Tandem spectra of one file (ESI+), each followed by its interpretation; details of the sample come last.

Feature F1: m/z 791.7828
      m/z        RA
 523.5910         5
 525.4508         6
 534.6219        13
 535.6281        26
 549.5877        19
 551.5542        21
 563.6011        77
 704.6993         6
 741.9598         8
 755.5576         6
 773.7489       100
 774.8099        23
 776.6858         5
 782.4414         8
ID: Tentative composition C52H103O4+. Another ion of the same compound would help confirm this. Observed at 1817 s.

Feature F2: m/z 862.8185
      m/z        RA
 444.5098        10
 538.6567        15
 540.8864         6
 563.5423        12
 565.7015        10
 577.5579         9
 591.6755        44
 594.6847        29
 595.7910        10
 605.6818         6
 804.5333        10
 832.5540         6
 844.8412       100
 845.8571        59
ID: Tentative composition C55H108NO5+. Observed at 1777 s.

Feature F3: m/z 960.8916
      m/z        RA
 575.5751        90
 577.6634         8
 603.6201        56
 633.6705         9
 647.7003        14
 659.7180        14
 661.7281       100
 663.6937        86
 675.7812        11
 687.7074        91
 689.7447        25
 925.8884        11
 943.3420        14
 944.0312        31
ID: Tentative composition C61H118NO6+. Observed at 1837 s.

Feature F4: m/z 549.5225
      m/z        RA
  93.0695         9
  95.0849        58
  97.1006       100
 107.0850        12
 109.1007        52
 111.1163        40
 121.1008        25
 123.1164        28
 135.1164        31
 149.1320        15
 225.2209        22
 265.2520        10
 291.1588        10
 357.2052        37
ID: Tentative composition C36H69O3+. Observed at 1775 s.
Peaks: m/z 265.2520 C18H33O+; m/z 225.2209 C15H29O+; m/z 149.1320 C11H17+; m/z 135.1164 C10H15+; m/z 123.1164 C9H15+; m/z 121.1008 C9H13+; m/z 111.1163 C8H15+; m/z 109.1007 C8H13+; m/z 107.0850 C8H11+; m/z 97.1006 C7H13+; m/z 95.0849 C7H11+; m/z 93.0695 C7H9+

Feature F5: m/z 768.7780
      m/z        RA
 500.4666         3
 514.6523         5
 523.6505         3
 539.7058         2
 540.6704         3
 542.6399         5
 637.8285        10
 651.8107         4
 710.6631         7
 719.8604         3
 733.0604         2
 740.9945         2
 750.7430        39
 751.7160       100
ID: Tentative composition C49H102NO4+. Another ion of the same compound would help confirm this. Observed at 1781 s.

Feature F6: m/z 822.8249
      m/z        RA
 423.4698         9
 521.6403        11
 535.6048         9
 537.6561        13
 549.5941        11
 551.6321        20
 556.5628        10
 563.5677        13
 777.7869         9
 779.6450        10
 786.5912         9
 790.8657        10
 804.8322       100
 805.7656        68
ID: Tentative composition C53H108NO4+. A better scan would help confirm this. Observed at 1828 s.

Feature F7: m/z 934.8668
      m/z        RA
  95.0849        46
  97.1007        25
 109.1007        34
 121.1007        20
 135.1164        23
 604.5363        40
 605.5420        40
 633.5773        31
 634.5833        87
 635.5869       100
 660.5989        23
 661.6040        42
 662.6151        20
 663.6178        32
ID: Tentative composition C59H114NO6+. The selected precursor is its M+2 isotope peak. Observed at 1780 s.

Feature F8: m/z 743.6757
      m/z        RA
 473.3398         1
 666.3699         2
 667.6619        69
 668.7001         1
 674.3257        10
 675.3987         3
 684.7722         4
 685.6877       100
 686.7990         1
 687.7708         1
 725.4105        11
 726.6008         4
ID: Tentative composition C49H88N2NaO+. A better scan would help confirm this. Observed at 1957 s.

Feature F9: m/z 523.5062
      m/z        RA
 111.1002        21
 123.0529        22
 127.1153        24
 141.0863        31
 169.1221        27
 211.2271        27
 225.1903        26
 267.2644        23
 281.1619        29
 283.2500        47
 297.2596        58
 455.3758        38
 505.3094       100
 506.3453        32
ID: Tentative composition C34H67O3+. A better scan would help confirm this. Observed at 1768 s.

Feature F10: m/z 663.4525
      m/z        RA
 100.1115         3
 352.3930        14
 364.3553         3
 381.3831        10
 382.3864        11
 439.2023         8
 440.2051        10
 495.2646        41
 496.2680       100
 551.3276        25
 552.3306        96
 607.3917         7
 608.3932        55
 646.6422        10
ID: The ion is C42H64O4P+. Some main peaks are unassigned, so the spectrum may be mixed. Observed at 1918 s.

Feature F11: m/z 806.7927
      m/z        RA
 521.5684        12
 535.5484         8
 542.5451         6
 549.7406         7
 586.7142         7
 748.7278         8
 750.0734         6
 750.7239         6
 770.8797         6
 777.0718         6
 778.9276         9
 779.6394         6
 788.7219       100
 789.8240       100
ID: Tentative composition C52H104NO4+. A better scan would help confirm this. Observed at 1761 s.

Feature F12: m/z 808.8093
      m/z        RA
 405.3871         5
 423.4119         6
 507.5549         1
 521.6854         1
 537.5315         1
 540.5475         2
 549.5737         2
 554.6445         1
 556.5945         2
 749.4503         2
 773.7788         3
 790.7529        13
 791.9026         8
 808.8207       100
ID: Tentative composition C52H106NO4+. A better scan would help confirm this. Observed at 1804 s.

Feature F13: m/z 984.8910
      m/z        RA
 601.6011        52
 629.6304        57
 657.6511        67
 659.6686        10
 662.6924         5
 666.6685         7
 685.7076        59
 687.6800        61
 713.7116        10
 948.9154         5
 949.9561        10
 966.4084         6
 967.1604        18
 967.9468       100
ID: Tentative composition C63H118NO6+. Observed at 1774 s.

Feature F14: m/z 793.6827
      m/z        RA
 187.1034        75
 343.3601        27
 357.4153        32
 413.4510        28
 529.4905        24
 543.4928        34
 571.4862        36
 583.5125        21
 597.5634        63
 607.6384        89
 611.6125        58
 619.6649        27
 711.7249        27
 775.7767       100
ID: The ion is C56H89O2+. A better scan would help confirm this. Observed at 1770 s.

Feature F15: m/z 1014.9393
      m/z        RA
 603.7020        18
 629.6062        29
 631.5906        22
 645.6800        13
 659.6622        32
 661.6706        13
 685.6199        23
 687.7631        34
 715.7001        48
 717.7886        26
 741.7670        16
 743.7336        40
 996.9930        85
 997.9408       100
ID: Tentative composition C65H124NO6+. Observed at 1880 s.

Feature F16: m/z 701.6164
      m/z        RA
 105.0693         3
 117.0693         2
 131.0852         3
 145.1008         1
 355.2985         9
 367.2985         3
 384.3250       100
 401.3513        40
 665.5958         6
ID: Tentatively CCCCCCC(O)CCCCCCCCCCC(=O)NCc1cccc(CNC(=O)CCCCCCCCCCC(O)CCCCCC)c1 or a related isomer (C44H80N2O4, [M+H]+). Likely class: Fatty Acyls. Observed at 1840 s.
Peaks: m/z 665.5958 C44H77N2O2+ (loss of 2 H2O); m/z 401.3513 C26H45N2O+; m/z 384.3250 C26H42NO+; m/z 355.2985 C25H39O+
Ranked candidates for C44H80N2O4 [M+H]+: CCCCCCC(O)CCCCCCCCCCC(=O)NCc1cccc(CNC(=O)CCCCCCCCCCC(O)CCCCCC)c1 (0.53); none of these (0.47)

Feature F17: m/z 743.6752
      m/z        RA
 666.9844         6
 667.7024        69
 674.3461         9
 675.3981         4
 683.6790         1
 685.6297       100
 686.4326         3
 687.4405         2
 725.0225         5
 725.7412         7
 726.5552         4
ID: Tentative composition C49H88N2NaO+. A better scan would help confirm this. Observed at 1923 s.

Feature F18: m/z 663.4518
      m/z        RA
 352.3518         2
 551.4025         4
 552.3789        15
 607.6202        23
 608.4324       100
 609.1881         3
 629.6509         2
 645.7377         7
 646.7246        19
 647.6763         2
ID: [M+H]+ of C42H63O4P, probably Tris(2,4-di-tert-butylphenyl)phosphate, CC(C)(C)c1ccc(OP(=O)(Oc2ccc(C(C)(C)C)cc2C(C)(C)C)Oc2ccc(C(C)(C)C)cc2C(C)(C)C)c(C(C)(C)C)c1. Likely class: Organic phosphoric acids and derivatives. A better scan would help confirm this. Observed at 1864 s.
Peaks: m/z 608.4324 C39H61O3P+•
Ranked candidates for C42H63O4P [M+H]+: Tris(2,4-di-tert-butylphenyl)phosphate, CC(C)(C)c1ccc(OP(=O)(Oc2ccc(C(C)(C)C)cc2C(C)(C)C)Oc2ccc(C(C)(C)C)cc2C(C)(C)C)c(C(C)(C)C)c1 (0.77); none of these (0.23)

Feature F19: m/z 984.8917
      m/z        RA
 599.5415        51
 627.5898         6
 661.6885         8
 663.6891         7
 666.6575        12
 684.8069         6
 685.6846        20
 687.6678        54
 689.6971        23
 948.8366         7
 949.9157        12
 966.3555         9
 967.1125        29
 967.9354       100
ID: Tentative composition C63H118NO6+. Observed at 1799 s.

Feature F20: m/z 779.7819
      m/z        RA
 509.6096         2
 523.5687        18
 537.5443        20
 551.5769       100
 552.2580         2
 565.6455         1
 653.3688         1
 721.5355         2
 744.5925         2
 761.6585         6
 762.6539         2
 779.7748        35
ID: Tentative composition C51H103O4+. A better scan would help confirm this. Observed at 1835 s.
Peaks: m/z 779.7748 precursor; m/z 551.5769 C37H75O2+

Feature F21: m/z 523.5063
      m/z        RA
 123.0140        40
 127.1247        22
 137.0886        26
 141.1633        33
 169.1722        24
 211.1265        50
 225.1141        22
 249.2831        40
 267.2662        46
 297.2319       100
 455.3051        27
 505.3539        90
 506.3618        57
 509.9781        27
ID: Tentative composition C34H67O3+. A better scan would help confirm this. Observed at 1793 s.

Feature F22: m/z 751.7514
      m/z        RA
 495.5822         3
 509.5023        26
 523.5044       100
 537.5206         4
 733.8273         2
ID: Tentative composition C49H99O4+. A better scan would help confirm this. Observed at 1780 s.
Peaks: m/z 537.5206 C35H69O3+; m/z 523.5044 C34H67O3+

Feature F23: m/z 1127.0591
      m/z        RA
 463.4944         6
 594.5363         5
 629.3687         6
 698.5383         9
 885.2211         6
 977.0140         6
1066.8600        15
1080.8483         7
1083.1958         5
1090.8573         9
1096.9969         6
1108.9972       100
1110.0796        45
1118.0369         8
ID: Tentative composition C73H140NO6+. A better scan would help confirm this. Observed at 1847 s.

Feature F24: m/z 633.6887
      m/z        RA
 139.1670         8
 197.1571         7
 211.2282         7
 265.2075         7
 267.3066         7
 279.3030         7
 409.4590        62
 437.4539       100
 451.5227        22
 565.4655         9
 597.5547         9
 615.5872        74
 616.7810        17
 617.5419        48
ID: Tentative composition C44H89O+. A better scan would help confirm this. Observed at 1818 s.

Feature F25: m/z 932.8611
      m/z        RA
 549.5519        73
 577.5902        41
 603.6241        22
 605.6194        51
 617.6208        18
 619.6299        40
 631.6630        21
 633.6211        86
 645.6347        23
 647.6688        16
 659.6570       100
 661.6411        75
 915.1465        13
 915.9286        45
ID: Tentative composition C59H114NO6+. Observed at 1772 s.

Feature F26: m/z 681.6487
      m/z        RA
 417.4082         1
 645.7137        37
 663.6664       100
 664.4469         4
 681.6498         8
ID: Reads as inorganic or metal-containing ion. Observed at 1924 s.

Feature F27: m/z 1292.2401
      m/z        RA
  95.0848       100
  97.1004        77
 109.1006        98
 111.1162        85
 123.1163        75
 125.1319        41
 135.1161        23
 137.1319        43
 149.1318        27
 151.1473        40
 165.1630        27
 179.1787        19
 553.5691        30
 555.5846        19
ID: Fragments with one fitting formula: 165.1630 C12H21+, 151.1473 C11H19+, 149.1318 C11H17+, 137.1319 C10H17+, 135.1161 C10H15+, 125.1319 C9H17+, 123.1163 C9H15+, 111.1162 C8H15+, 109.1006 C8H13+, 97.1004 C7H13+, 95.0848 C7H11+. No confident formula. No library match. Observed at 1906 s.

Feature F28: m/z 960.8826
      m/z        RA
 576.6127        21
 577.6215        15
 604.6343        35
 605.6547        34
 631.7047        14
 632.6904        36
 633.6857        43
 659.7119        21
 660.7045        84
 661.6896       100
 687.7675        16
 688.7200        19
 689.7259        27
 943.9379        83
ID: Tentative composition C61H116NO6+. The selected precursor is its M+2 isotope peak. Observed at 1776 s.

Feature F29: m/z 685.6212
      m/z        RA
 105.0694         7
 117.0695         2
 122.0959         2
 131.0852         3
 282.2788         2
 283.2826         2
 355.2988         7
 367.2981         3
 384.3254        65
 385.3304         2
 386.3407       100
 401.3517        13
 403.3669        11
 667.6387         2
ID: Tentative composition C44H81N2O3+. Observed at 1951 s.
Peaks: m/z 403.3669 C26H47N2O+; m/z 401.3517 C26H45N2O+; m/z 386.3407 C26H44NO+; m/z 384.3254 C26H42NO+; m/z 355.2988 C25H39O+; m/z 105.0694 C8H9+
Ranked candidates for C44H80N2O3 [M+H]+: CCCCCCCCCCCCCCCCCC(=O)NCc1cccc(CNC(=O)CCCCCCCCCCC(O)CCCCCC)c1 (0.15); CCCCCCCCCCCCCCCCCC(=O)NCc1ccc(CNC(=O)CCCCCCCCCCC(O)CCCCCC)cc1 (in silico) (0.04); none of these (0.81)

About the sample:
Source given for the study: soil microbial community
MS platform: LTQ Orbitrap Velos Pro
Sample: time: 20 min after wet-up; treatment: rewetting with water to 19% gravimetric water; material: arid grassland soil; method: LC-MS/MS positive mode, reversed-phase lipidomics
Study: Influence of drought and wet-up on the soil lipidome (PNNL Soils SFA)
Keywords: soil lipidomics, drought, wet-up
